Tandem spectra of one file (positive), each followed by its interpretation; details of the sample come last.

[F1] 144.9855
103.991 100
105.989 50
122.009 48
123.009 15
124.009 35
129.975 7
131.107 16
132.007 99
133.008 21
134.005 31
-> Likely inorganic or metal-containing ion. This scan alone may not settle the call. Confidence 0.69. It comes off at 741 s.

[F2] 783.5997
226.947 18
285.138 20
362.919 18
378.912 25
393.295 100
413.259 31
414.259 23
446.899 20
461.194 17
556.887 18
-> Ion formula probably C44H84N2O7P+. Another ion of the same compound would help confirm this. It comes off at 556 s.

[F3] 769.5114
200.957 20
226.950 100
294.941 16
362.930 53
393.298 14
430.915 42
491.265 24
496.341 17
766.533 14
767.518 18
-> Ion formula probably C41H74N2O9P+. It comes off at 566 s.

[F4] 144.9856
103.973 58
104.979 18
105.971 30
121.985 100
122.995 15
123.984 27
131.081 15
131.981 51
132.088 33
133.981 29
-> Likely inorganic or metal-containing ion. This scan alone may not settle the call. Confidence 0.63. It comes off at 706 s.

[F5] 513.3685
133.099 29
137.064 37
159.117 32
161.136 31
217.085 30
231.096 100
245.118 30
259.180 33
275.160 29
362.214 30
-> Ion formula probably C24H54N2O7P+. Another ion of the same compound would help confirm this. It comes off at 358 s.

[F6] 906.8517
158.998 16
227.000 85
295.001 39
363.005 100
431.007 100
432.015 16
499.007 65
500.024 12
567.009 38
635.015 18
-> Ion formula probably C57H112NO6+. Much of the strong signal is not assigned to this ion. It comes off at 675 s.

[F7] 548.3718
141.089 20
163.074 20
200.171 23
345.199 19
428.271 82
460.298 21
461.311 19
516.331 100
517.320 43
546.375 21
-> Ion formula probably C28H55NO7P+. This scan alone may not settle the call. It comes off at 400 s.

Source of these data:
Study organism: Scleractinia
Acquired on: maXis
Preparation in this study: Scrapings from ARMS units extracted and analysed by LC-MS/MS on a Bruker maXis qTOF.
Material: ARMS unit scrapings
Method: maXis qTOF LC-MS
Setting: coral reef with pH gradient, Papua New Guinea
Study: Papua New Guinea pH gradient ARMS
